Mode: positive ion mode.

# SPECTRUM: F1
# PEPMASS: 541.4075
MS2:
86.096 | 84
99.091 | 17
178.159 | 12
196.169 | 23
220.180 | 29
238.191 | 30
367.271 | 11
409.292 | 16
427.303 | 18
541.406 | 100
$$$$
Fragments with one fitting formula: 99.091 C5H11N2+, 86.096 C5H12N+. Eluted at 412 s.

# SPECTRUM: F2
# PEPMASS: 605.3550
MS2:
86.060 | 38 (C4H8NO+)
86.096 | 15 (C5H12N+)
169.097 | 23 (C8H13N2O2+)
182.081 | 4 (C9H12NO3+)
208.133 | 6 (C12H18NO2+)
210.149 | 48 (C12H20NO2+)
293.187 | 16 (C16H25N2O3+)
295.166 | 13 (C15H23N2O4+)
311.197 | 100 (C16H27N2O4+)
424.281 | 9 (C22H38N3O5+)
$$$$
Ion formula probably C31H49N4O8+. Eluted at 413 s.

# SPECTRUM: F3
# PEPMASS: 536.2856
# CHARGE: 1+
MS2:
98.060 | 73 (C5H8NO+)
99.044 | 12 (C5H7O2+)
110.096 | 15 (C7H12N+)
128.107 | 15 (C7H14NO+)
154.086 | 47 (C8H12NO2+)
208.133 | 18 (C12H18NO2+)
268.155 | 17 (C14H22NO4+)
318.207 | 17 (C19H28NO3+)
458.254 | 13 (C26H36NO6+)
476.264 | 100 (C26H38NO7+)
$$$$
Tentatively Thailanstatin A, CC(=O)OC(C)C=CC(=O)NC1CC(C)C(CC=C(C)C=CC2OC(CC(=O)O)CC3(CO3)C2O)OC1C or a related isomer (C28H41NO9, [M+H]+). Eluted at 429 s.
Candidates for C28H41NO9 [M+H]+, with the chance of each: 0.35 Thailanstatin A, CC(=O)OC(C)C=CC(=O)NC1CC(C)C(CC=C(C)C=CC2OC(CC(=O)O)CC3(CO3)C2O)OC1C; 0.65 other

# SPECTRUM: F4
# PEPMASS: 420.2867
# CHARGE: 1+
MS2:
86.096 | 100 (C5H12N+)
91.054 | 14 (C7H7+)
117.070 | 34 (C9H9+)
128.107 | 8 (C7H14NO+)
134.096 | 7 (C9H12N+)
152.107 | 85 (C9H14NO+)
162.091 | 11 (C10H12NO+)
247.181 | 13 (C15H23N2O+)
265.192 | 14 (C15H25N2O2+)
402.277 | 3
$$$$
Tentatively CC(=O)NC(CC(C)C)C(=O)NC(CC(C)C)C(=O)NC(CO)Cc1ccccc1 or a related isomer (C23H37N3O4, [M+H]+). Likely class: Carboxylic acids and derivatives. Eluted at 429 s.
Candidates for C23H37N3O4 [M+H]+, with the chance of each: 0.19 CC(=O)NC(CC(C)C)C(=O)NC(CC(C)C)C(=O)NC(CO)Cc1ccccc1; 0.81 other

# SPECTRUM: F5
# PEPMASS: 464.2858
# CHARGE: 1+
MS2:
86.096 | 6
89.060 | 48 (C4H9O2+)
93.070 | 13 (C7H9+)
121.065 | 100 (C8H9O+)
133.086 | 28 (C6H13O3+)
147.080 | 7 (C10H11O+)
165.091 | 39 (C10H13O2+)
177.112 | 5 (C8H17O4+)
209.118 | 12 (C12H17O3+)
351.190 | 12
$$$$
Tentatively OCCOCCOCCOCCOCCOCCOCCOCCOc1ccccc1 (C22H38O9, [M+NH4]+). Likely class: Phenol ethers. Eluted at 401 s.
Candidates for C22H38O9 [M+NH4]+, with the chance of each: 0.66 OCCOCCOCCOCCOCCOCCOCCOCCOc1ccccc1; 0.34 other

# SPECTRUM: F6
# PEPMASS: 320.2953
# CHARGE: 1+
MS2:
91.054 | 100 (C7H7+)
228.233 | 27 (C14H30NO+)
320.296 | 32 (precursor)
$$$$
Ion formula C21H38NO+; adduct and structure open. Likely class: Benzene and substituted derivatives. Eluted at 425 s.
Candidates, with the chance of each: 0.30 benzyl-(2-hydroxydodecyl)-dimethylazanium, CCCCCCCCCCC(O)C[N+](C)(C)Cc1ccccc1 as [M]+; 0.05 N-benzyl-N-methyltridecan-1-amine oxide, CCCCCCCCCCCCC[N+](C)([O-])Cc1ccccc1 as [M+H]+; 0.65 other

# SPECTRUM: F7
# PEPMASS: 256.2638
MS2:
55.054 | 11 (C4H7+)
57.070 | 11 (C4H9+)
69.070 | 7 (C5H9+)
71.049 | 6 (C4H7O+)
81.070 | 6 (C6H9+)
88.075 | 6 (C4H10NO+)
102.092 | 8 (C5H12NO+)
213.098 | 8
214.897 | 5
256.264 | 100 (precursor)
$$$$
Likely formula C16H33NO ([M+H]+, ion C16H34NO+). Eluted at 429 s.

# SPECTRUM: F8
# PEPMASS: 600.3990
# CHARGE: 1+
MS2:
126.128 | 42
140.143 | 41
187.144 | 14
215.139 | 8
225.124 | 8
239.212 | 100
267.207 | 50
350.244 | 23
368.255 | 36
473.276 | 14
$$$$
Fragments with one fitting formula: 140.143 C9H18N+, 126.128 C8H16N+. Eluted at 400 s.

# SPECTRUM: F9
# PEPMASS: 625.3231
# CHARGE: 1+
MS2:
84.081 | 45 (C5H10N+)
86.992 | 4
156.138 | 8 (C9H18NO+)
207.186 | 6 (C13H23N2+)
208.170 | 35 (C13H22NO+)
220.098 | 13 (C12H14NO3+)
225.197 | 100 (C13H25N2O+)
489.313 | 7 (C31H41N2O3+)
512.297 | 4
601.464 | 5
$$$$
Ion formula probably C33H45N4O8+. Eluted at 438 s.

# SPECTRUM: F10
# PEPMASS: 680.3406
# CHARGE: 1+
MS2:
86.096 | 6 (C5H12N+)
116.071 | 6 (C5H10NO2+)
183.150 | 23 (C10H19N2O+)
211.145 | 22 (C11H19N2O2+)
260.066 | 10 (C12H10N3O4+)
309.137 | 5
326.208 | 10
327.146 | 100
337.130 | 6
355.141 | 36
$$$$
Ion formula probably C34H46N7O8+. Eluted at 415 s.

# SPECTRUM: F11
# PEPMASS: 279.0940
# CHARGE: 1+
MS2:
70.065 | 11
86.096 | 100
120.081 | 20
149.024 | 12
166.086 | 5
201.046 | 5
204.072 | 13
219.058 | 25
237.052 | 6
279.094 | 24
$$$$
Ranked ion formulas (unconfirmed): C8H15N4O7+, score 0.09. Fragments with one fitting formula: 120.081 C8H10N+, 86.096 C5H12N+, 70.065 C4H8N+. Eluted at 428 s.

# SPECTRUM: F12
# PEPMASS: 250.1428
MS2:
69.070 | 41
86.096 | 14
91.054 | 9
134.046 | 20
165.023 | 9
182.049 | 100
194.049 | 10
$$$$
Ion formula probably C14H20NO3+. A better scan would help confirm this. Some main peaks are unassigned, so the spectrum may be mixed. Eluted at 413 s.

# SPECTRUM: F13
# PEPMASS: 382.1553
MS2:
86.096 | 19 (C5H12N+ (piece *NCC=C(C)C))
182.050 | 77 (C6H8N5S+)
194.049 | 29 (C7H8N5S+)
250.112 | 100 (C11H16N5S+ (piece *n1cnc2c(NCC=C(C)C)nc(SC)nc21))
382.155 | 6 (precursor)
$$$$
[M+H]+ of C16H23N5O4S, probably CSc1nc(NCC=C(C)C)c2ncn(C3OC(CO)C(O)C3O)c2n1. Likely class: Purine nucleosides. Eluted at 409 s.
Candidates for C16H23N5O4S [M+H]+, with the chance of each: 0.77 CSc1nc(NCC=C(C)C)c2ncn(C3OC(CO)C(O)C3O)c2n1; 0.23 other

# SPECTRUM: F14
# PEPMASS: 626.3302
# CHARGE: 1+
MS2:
116.070 | 19 (C5H10NO2+)
183.149 | 69 (C10H19N2O+)
206.056 | 10 (C9H8N3O3+)
211.144 | 48 (C11H19N2O2+)
229.155 | 5 (C11H21N2O3+)
273.135 | 100 (C14H17N4O2+)
301.129 | 61
326.207 | 32 (C16H28N3O4+)
398.182 | 21 (C20H24N5O4+)
$$$$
Likely formula C31H43N7O7 ([M+H]+, ion C31H44N7O7+). Eluted at 421 s.

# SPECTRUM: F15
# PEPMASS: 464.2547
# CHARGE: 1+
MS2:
124.112 | 100 (C8H14N+)
174.128 | 18 (C12H16N+)
271.181 | 16 (C17H23N2O+)
317.187 | 3
367.202 | 9 (C22H27N2O3+)
464.255 | 9 (precursor)
$$$$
Likely formula C27H33N3O4 ([M+H]+, ion C27H34N3O4+). Likely class: Carboxylic acids and derivatives. Eluted at 416 s.

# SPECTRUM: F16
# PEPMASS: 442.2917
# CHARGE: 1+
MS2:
86.060 | 100 (C4H8NO+)
123.092 | 9 (C7H11N2+)
125.096 | 11 (C8H13O+)
152.071 | 6 (C8H10NO2+)
169.097 | 53 (C8H13N2O2+)
195.076 | 6 (C9H11N2O3+)
208.133 | 12 (C12H18NO2+)
210.149 | 83 (C12H20NO2+)
293.186 | 18 (C16H25N2O3+)
311.196 | 75 (C16H27N2O4+)
$$$$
Ion formula probably C22H40N3O6+. Eluted at 406 s.

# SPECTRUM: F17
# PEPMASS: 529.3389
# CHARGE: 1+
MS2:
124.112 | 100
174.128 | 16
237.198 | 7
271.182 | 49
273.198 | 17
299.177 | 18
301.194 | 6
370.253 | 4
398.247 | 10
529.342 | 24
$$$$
Fragments with one fitting formula: 174.128 C12H16N+, 124.112 C8H14N+. Eluted at 435 s.

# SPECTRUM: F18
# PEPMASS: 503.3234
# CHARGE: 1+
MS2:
86.096 | 15 (C5H12N+)
120.080 | 16 (C8H10N+)
140.143 | 25 (C9H18N+)
197.165 | 62 (C11H21N2O+)
225.160 | 100 (C12H21N2O2+)
231.150 | 43 (C14H19N2O+)
259.145 | 9 (C15H19N2O2+)
279.171 | 6 (C15H23N2O3+)
372.229 | 15 (C21H30N3O3+)
390.240 | 7
$$$$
Ion formula probably C27H43N4O5+. Eluted at 422 s.

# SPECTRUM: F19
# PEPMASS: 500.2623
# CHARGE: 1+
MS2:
314.210 | 4
337.209 | 5
358.198 | 27 (C19H29NNaO4+)
394.233 | 6
402.225 | 11 (C21H33NNaO5+)
412.246 | 32 (C23H35NNaO4+)
414.263 | 5 (C23H37NNaO4+)
438.262 | 10 (C25H37NNaO4+)
456.275 | 10
500.261 | 100 (precursor)
$$$$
Likely formula C26H39NO7 ([M+Na]+, ion C26H39NNaO7+). Eluted at 419 s.

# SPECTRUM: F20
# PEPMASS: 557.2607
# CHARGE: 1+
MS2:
72.080 | 6 (C4H10N+)
84.081 | 74 (C5H10N+)
128.070 | 6 (C6H10NO2+)
129.103 | 13 (C6H13N2O+)
224.093 | 100 (C11H14NO4+)
237.088 | 6 (C11H13N2O4+)
307.167 | 25 (C19H21N3O+•)
383.344 | 6
470.197 | 14 (C27H26N4O4+•)
488.203 | 13 (C24H30N3O8+)
$$$$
Likely formula C28H36N4O8 ([M+H]+, ion C28H37N4O8+). Eluted at 427 s.

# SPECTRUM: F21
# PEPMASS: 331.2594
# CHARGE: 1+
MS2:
70.066 | 46 (C4H8N+)
115.087 | 100 (C5H11N2O+)
116.071 | 13 (C5H10NO2+)
$$$$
Tentatively 3-hydroxylauroyl ornithine, CCCCCCCCCC(O)CC(=O)NC(CCCN)C(=O)O or a related isomer (C17H34N2O4, [M+H]+). Likely class: Carboxylic acids and derivatives. Eluted at 412 s.
Candidates for C17H34N2O4 [M+H]+, with the chance of each: 0.60 3-hydroxylauroyl ornithine, CCCCCCCCCC(O)CC(=O)NC(CCCN)C(=O)O; 0.40 other

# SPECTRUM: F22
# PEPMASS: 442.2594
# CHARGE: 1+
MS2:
86.096 | 100 (C5H12N+)
98.060 | 21 (C5H8NO+)
117.091 | 22 (C6H13O2+)
128.107 | 17 (C7H14NO+)
138.128 | 57 (C9H16N+)
139.112 | 11 (C9H15O+)
154.086 | 13 (C8H12NO2+)
156.139 | 94 (C9H18NO+)
174.149 | 12 (C9H20NO2+)
442.260 | 15 (precursor)
$$$$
Ion formula probably C26H36NO5+. Eluted at 419 s.

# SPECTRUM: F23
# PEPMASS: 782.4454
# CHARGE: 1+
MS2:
120.080 | 9 (C8H10N+)
126.054 | 4
217.133 | 14 (C13H17N2O+)
245.128 | 10 (C14H17N2O2+)
279.170 | 8 (C15H23N2O3+)
314.186 | 15 (C18H24N3O2+)
342.181 | 9 (C19H24N3O3+)
360.192 | 5
376.224 | 14
473.275 | 100
$$$$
Ion formula probably C40H60N7O9+. Eluted at 401 s.

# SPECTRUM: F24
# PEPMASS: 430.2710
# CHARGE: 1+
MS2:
124.112 | 100 (C8H14N+)
174.128 | 17 (C12H16N+)
271.181 | 14 (C17H23N2O+)
333.217 | 9 (C19H29N2O3+)
430.270 | 11 (precursor)
$$$$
Likely formula C24H35N3O4 ([M+H]+, ion C24H36N3O4+). Likely class: Carboxylic acids and derivatives. Eluted at 407 s.

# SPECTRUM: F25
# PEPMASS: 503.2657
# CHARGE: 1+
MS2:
124.112 | 100 (C8H14N+)
140.143 | 8 (C9H18N+)
174.128 | 17 (C12H16N+)
197.165 | 17 (C11H21N2O+)
225.161 | 29 (C12H21N2O2+)
231.150 | 17 (C14H19N2O+)
271.182 | 23 (C17H23N2O+)
317.187 | 7 (C18H25N2O3+)
406.215 | 9
503.267 | 11 (precursor)
$$$$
Ion formula probably C29H35N4O4+. Eluted at 403 s.

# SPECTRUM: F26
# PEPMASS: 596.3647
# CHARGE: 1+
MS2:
86.096 | 6
87.044 | 13 (C4H7O2+)
89.060 | 64 (C4H9O2+ (piece *CCOCCO))
93.070 | 13 (C7H9+)
121.065 | 100 (C8H9O+ (piece *CCOc1ccccc1))
133.086 | 36 (C6H13O3+ (piece *CCOCCOCCO))
147.080 | 6 (C10H11O+)
165.091 | 53 (C10H13O2+ (piece *CCOCCOc1ccccc1))
177.113 | 9 (C8H17O4+ (piece *CCOCCOCCOCCO))
209.118 | 13 (C12H17O3+ (piece *CCOCCOCCOc1ccccc1))
$$$$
[M+NH4]+ of C28H50O12, probably OCCOCCOCCOCCOCCOCCOCCOCCOCCOCCOCCOc1ccccc1. Likely class: Phenol ethers. Eluted at 417 s.
Candidates for C28H50O12 [M+NH4]+, with the chance of each: 0.76 OCCOCCOCCOCCOCCOCCOCCOCCOCCOCCOCCOc1ccccc1; 0.24 other

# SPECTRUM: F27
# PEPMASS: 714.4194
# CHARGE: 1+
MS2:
115.088 | 5
120.083 | 9
217.137 | 13
245.134 | 11 (C19H17+)
279.176 | 10 (C9H23N6O4+)
342.189 | 6
360.199 | 7 (C13H26N7O5+)
376.231 | 19 (C14H30N7O5+)
473.285 | 100
572.353 | 6
$$$$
Likely formula C36H55N7O8 ([M+H]+, ion C36H56N7O8+). Likely class: Polypeptides. A better scan would help confirm this. Eluted at 408 s.

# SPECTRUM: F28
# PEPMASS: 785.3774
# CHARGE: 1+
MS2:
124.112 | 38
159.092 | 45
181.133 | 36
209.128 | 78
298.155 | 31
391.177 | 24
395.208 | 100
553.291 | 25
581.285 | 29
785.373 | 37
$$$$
Fragments with one fitting formula: 159.092 C10H11N2+, 124.112 C8H14N+. Eluted at 418 s.

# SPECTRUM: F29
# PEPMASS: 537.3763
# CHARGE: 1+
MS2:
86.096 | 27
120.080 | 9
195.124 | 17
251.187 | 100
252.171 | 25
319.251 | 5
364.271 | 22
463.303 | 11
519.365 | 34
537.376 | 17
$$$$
Mass differences fit H2O to 519.365. Fragments with one fitting formula: 120.080 C8H10N+, 86.096 C5H12N+. Eluted at 404 s.

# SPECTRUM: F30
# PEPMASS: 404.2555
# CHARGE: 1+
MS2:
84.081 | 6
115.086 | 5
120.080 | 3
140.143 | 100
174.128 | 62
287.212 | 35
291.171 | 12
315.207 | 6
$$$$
Ranked ion formulas (unconfirmed): C22H34N3O4+, score 0.79. Top candidate: [M+H]+ of C22H33N3O4. Under C22H34N3O4+: fragment formulas: 315.207 C19H27N2O2+, 291.171 C16H23N2O3+, 287.212 C18H27N2O+, 174.128 C12H16N+, 140.143 C9H18N+, 115.086 C5H11N2O+, 84.081 C5H10N+. Eluted at 403 s.

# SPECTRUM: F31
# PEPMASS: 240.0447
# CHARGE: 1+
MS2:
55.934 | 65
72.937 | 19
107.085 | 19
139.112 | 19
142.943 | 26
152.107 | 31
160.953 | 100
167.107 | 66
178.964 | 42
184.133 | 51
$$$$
No annotation. Eluted at 431 s.

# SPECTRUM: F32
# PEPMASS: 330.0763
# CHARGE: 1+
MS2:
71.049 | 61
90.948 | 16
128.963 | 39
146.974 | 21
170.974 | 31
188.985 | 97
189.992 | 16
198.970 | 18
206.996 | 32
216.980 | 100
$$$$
Probably not a sample metabolite as such: iron adduct ion, FeC13H22O6+. Eluted at 439 s.

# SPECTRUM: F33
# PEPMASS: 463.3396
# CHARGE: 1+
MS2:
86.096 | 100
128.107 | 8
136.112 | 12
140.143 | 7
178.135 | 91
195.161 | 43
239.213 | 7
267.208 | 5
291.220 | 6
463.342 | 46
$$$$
Fragments with one fitting formula: 140.143 C9H18N+, 136.112 C9H14N+, 128.107 C7H14NO+, 86.096 C5H12N+. Eluted at 422 s.

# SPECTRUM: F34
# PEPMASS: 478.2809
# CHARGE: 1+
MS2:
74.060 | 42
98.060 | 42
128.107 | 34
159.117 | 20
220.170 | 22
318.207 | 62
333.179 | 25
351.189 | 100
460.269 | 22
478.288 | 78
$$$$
Mass differences fit H2O to 460.269. Fragments with one fitting formula: 159.117 C12H15+, 128.107 C7H14NO+, 98.060 C5H8NO+, 74.060 C3H8NO+. Eluted at 440 s.

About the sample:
Species: Burkholderia
Acquired on: Orbitrap ID-X
Method: Orbitrap ID-X LC-MS/MS
Extract: butanol
Medium: M20
Title: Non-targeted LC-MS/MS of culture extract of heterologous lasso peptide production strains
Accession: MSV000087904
